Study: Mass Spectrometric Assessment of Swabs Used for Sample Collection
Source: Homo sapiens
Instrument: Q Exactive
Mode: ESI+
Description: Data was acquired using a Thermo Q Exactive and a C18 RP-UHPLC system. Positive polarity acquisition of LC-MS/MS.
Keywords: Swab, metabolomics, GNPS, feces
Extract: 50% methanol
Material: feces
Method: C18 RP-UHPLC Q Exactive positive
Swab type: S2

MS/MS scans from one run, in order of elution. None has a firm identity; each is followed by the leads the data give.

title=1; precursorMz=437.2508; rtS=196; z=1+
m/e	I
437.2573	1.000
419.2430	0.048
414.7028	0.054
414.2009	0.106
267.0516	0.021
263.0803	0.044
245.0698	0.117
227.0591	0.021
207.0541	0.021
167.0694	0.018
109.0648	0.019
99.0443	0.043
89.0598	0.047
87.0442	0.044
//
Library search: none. No confident formula. Fragments with one fitting formula: 99.0443 C5H7O2+, 89.0598 C4H9O2+, 87.0442 C4H7O2+.

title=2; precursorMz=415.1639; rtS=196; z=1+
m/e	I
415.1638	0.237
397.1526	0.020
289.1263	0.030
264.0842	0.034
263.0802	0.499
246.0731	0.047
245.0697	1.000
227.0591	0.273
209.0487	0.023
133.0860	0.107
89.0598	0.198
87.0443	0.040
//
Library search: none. Formula candidates: C17H27N4O6S+ (100% of fragment height). Fragments with one fitting formula: 133.0860 C6H13O3+, 89.0598 C4H9O2+.

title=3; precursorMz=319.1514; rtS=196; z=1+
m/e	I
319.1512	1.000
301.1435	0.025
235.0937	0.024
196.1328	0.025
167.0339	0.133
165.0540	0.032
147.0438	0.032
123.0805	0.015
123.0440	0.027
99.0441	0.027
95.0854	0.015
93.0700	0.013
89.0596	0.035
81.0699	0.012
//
Best ion formula, uncertain: C16H24NaO5+.
Fragment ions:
- 81.0699 C6H9+
- 89.0596 C4H9O2+
- 93.0700 C7H9+
- 95.0854 C7H11+
- 99.0441 C5H7O2+
- 123.0440 C7H7O2+ loss of C9H17NaO3
- 123.0805 C8H11O+ loss of C8H13NaO4
- 147.0438 C9H7O2+ loss of C7H17NaO3
- 165.0540 C9H9O3+ loss of C7H15NaO2
- 167.0339 C8H7O4+ loss of C8H17NaO
- 235.0937 C11H16NaO4+ loss of C5H8O
- 319.1512 C16H24NaO5+ precursor

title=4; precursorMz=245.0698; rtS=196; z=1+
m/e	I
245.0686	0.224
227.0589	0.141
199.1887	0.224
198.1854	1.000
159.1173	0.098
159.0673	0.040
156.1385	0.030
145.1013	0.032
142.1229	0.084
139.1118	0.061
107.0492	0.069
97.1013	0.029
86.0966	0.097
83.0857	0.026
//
Reads as metal adduct ion. A better scan would help confirm this.

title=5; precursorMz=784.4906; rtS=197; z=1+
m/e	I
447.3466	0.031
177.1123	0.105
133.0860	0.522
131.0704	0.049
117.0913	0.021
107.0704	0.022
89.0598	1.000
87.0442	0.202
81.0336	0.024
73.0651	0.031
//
Likely HO-PEG17-OH, OCCOCCOCCOCCOCCOCCOCCOCCOCCOCCOCCOCCOCCOCCOCCOCCOCCO (C34H70O18, [M+NH4]+). Class: Organooxygen compounds.
Fragment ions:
- 87.0442 C4H7O2+
- 89.0598 C4H9O2+
- 131.0704 C6H11O3+
- 133.0860 C6H13O3+
- 177.1123 C8H17O4+
Ranked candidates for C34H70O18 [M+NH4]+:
- HO-PEG17-OH, OCCOCCOCCOCCOCCOCCOCCOCCOCCOCCOCCOCCOCCOCCOCCOCCOCCO, p=87%
- something else, p=13%

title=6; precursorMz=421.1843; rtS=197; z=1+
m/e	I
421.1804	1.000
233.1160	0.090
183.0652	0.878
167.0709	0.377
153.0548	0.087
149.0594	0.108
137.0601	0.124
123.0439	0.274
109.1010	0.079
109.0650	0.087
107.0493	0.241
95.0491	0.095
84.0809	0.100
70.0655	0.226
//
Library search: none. No confident formula. Fragments with one fitting formula: 167.0709 C9H11O3+, 153.0548 C8H9O3+, 109.1010 C8H13+, 109.0650 C7H9O+, 107.0493 C7H7O+, 84.0809 C5H10N+, 70.0655 C4H8N+.

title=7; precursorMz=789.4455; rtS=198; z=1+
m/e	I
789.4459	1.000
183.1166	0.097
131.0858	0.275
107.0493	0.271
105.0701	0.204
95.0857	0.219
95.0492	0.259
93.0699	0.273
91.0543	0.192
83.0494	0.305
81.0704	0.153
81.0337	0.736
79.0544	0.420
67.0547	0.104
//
Likely HO-PEG17-OH, OCCOCCOCCOCCOCCOCCOCCOCCOCCOCCOCCOCCOCCOCCOCCOCCOCCO (C34H70O18, [M+Na]+). Another ion of the same compound would help confirm this.
Fragment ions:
- 67.0547 C5H7+
- 79.0544 C6H7+
- 81.0337 C5H5O+
- 81.0704 C6H9+
- 83.0494 C5H7O+
- 91.0543 C7H7+
- 93.0699 C7H9+
- 95.0492 C6H7O+
- 95.0857 C7H11+
- 105.0701 C8H9+
- 107.0493 C7H7O+
- 131.0858 C10H11+
- 183.1166 C14H15+
- 789.4459 C34H70NaO18+ precursor

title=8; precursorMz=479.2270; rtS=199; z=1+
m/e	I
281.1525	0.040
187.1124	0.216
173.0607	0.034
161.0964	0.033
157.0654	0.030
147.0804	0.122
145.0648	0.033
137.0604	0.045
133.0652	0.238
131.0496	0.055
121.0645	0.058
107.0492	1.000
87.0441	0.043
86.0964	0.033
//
Tentatively OCC1OC(OC(CCc2ccc(O)cc2)CC(O)CCc2ccc(O)cc2)C(O)C(O)C1O or a related isomer (C25H34O9, [M+H]+).
Fragment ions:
- 87.0441 C4H7O2+
- 107.0492 C7H7O+
- 121.0645 C8H9O+
- 131.0496 C9H7O+
- 133.0652 C9H9O+
- 137.0604 C8H9O2+
- 147.0804 C10H11O+
- 187.1124 C13H15O+
- 281.1525 C19H21O2+ loss of C6H14O7
Ranked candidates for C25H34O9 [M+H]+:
- OCC1OC(OC(CCc2ccc(O)cc2)CC(O)CCc2ccc(O)cc2)C(O)C(O)C1O, p=60%
- OCC1OC(OC(CCCCc2ccc(O)c(O)c2)CCc2ccc(O)cc2)C(O)C(O)C1O, p=5%
- something else, p=35%

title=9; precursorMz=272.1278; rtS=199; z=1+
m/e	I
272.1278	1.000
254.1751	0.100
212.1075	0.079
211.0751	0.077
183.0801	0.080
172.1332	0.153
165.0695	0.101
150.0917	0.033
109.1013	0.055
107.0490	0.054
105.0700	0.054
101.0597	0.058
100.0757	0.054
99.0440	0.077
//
Ion C16H18NO3+, likely [M+H]+ of C16H17NO3; structure open.
Fragment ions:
- 99.0440 C5H7O2+ loss of C11H11NO
- 100.0757 C5H10NO+ loss of C11H8O2
- 101.0597 C5H9O2+ loss of C11H9NO
- 105.0700 C8H9+ loss of C8H9NO3
- 107.0490 C7H7O+ loss of C9H11NO2
- 109.1013 C8H13+ loss of C8H5NO3
- 150.0917 C9H12NO+ loss of C7H6O2
- 165.0695 C13H9+ loss of C3H9NO3
- 183.0801 C13H11O+ loss of C3H7NO2
- 211.0751 C14H11O2+ loss of C2H7NO
- 212.1075 C14H14NO+ loss of C2H4O2
- 272.1278 C16H18NO3+ precursor
Ranked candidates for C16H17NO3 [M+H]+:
- Normorphine, Oc1ccc2c3c1OC1C(O)C=CC4C(C2)NCCC341, p=47%
- something else, p=53%

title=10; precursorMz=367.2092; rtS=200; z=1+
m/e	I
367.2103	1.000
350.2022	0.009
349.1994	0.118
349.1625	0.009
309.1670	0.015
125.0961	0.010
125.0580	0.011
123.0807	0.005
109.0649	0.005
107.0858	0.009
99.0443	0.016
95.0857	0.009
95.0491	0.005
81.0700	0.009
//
Ion C18H32NaO6+, likely [M+Na]+ of C18H32O6; structure open.
Fragment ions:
- 81.0700 C6H9+
- 95.0491 C6H7O+
- 95.0857 C7H11+
- 99.0443 C5H7O2+
- 107.0858 C8H11+
- 109.0649 C7H9O+
- 123.0807 C8H11O+
- 125.0580 C5H10NaO2+
- 125.0961 C8H13O+
- 309.1670 C15H26NaO5+ loss of C3H6O
- 349.1994 C18H30NaO5+ loss of H2O
- 367.2103 C18H32NaO6+ precursor
Ranked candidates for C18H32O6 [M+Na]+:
- delta14-9-PhytoF, CCC(O)C=CC(O)C1CC(O)C(CCCCCCCC(=O)O)O1, p=9%
- delta10-13-PhytoF, CCC1OC(C(O)C=CC(O)CCCCCCCC(=O)O)CC1O, p=5%
- FA 18:2+4O, CCC(O)C1CC(O)C(C=CC(O)CCCCCCCC(=O)O)O1, p=4%
- delta14-10-PhytoF, CCC(O)C=CC1OC(C(O)CCCCCCCC(=O)O)CC1O, p=3%
- something else, p=79%

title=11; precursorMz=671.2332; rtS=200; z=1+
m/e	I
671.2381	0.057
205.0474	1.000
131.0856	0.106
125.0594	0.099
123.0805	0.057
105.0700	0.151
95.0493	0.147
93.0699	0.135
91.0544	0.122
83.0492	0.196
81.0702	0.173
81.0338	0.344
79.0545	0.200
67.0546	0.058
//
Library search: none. No confident formula. Fragments with one fitting formula: 131.0856 C10H11+, 123.0805 C8H11O+, 105.0700 C8H9+, 95.0493 C6H7O+, 93.0699 C7H9+, 91.0544 C7H7+, 83.0492 C5H7O+, 81.0702 C6H9+, 81.0338 C5H5O+, 79.0545 C6H7+, 67.0546 C5H7+.

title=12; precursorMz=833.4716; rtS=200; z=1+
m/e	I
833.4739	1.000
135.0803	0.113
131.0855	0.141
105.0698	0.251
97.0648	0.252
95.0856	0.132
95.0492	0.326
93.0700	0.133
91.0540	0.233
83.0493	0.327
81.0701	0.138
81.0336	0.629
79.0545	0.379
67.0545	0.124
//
Tentatively OCCOCCOCCOCCOCCOCCOCCOCCOCCOCCOCCOCCOCCOCCOCCOCCOCCOCCO (C36H74O19, [M+Na]+). Class: Organooxygen compounds. Another ion of the same compound would help confirm this.
Fragment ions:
- 67.0545 C5H7+
- 79.0545 C6H7+
- 81.0336 C5H5O+
- 81.0701 C6H9+
- 83.0493 C5H7O+
- 91.0540 C7H7+
- 93.0700 C7H9+
- 95.0492 C6H7O+
- 95.0856 C7H11+
- 97.0648 C6H9O+
- 105.0698 C8H9+
- 131.0855 C10H11+
- 135.0803 C9H11O+
- 833.4739 C36H74NaO19+ precursor

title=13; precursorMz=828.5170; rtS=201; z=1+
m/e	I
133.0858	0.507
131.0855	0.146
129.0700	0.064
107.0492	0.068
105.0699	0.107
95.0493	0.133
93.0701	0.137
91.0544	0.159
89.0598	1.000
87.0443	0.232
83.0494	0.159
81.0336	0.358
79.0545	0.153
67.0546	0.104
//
Tentatively OCCOCCOCCOCCOCCOCCOCCOCCOCCOCCOCCOCCOCCOCCOCCOCCOCCOCCO (C36H74O19, [M+NH4]+). Class: Organooxygen compounds. A better scan would help confirm this.
Fragment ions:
- 67.0546 C5H7+
- 79.0545 C6H7+
- 81.0336 C5H5O+
- 83.0494 C5H7O+
- 87.0443 C4H7O2+
- 89.0598 C4H9O2+
- 91.0544 C7H7+
- 93.0701 C7H9+
- 95.0493 C6H7O+
- 105.0699 C8H9+
- 107.0492 C7H7O+
- 129.0700 C10H9+
- 131.0855 C10H11+
- 133.0858 C6H13O3+
Ranked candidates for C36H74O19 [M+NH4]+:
- OCCOCCOCCOCCOCCOCCOCCOCCOCCOCCOCCOCCOCCOCCOCCOCCOCCOCCO, p=62%
- something else, p=38%

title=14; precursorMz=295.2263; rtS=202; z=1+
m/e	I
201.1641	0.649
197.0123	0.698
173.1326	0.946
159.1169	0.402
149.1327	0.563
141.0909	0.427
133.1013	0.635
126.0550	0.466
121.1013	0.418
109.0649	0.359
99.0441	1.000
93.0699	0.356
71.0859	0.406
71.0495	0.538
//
Ion C18H31O3+, likely [M+H]+ of C18H30O3; structure open.
Fragment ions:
- 71.0495 C4H7O+
- 71.0859 C5H11+
- 93.0699 C7H9+
- 99.0441 C5H7O2+ loss of C13H24O
- 109.0649 C7H9O+ loss of C11H22O2
- 121.1013 C9H13+ loss of C9H18O3
- 133.1013 C10H13+ loss of C8H18O3
- 141.0909 C8H13O2+ loss of C10H18O
- 149.1327 C11H17+ loss of C7H14O3
- 159.1169 C12H15+ loss of C6H16O3
- 201.1641 C15H21+ loss of C3H10O3

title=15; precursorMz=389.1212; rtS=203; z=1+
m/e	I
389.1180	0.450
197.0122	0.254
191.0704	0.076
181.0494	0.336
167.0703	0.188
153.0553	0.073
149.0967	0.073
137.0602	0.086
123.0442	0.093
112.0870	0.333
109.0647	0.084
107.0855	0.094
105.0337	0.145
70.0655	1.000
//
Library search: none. No confident formula. Fragments with one fitting formula: 153.0553 C8H9O3+, 149.0967 C10H13O+, 123.0442 C7H7O2+, 112.0870 C5H10N3+, 107.0855 C8H11+, 70.0655 C4H8N+.
